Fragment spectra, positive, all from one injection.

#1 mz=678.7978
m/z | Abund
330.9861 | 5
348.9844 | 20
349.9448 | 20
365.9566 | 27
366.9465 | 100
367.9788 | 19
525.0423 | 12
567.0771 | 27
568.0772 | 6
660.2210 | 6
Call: Reads as inorganic or metal-containing ion. Retention time: 521 s.

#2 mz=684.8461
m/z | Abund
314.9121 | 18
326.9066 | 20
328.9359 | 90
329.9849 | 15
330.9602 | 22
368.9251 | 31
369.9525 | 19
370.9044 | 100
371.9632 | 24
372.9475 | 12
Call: Reads as inorganic or metal-containing ion. Retention time: 523 s.

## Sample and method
Species: Fungi
MS platform: amaZon X
Study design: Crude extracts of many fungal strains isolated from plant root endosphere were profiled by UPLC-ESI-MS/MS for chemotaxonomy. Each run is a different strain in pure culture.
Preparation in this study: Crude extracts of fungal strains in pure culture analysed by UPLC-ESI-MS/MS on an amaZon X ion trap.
Run details: setting: root endosphere isolate; material: crude extract of pure fungal culture; method: UPLC-ESI-MS/MS, amaZon X
Data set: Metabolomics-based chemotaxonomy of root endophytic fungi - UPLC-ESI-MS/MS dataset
Tags: Endophytes, Fungi
Accession: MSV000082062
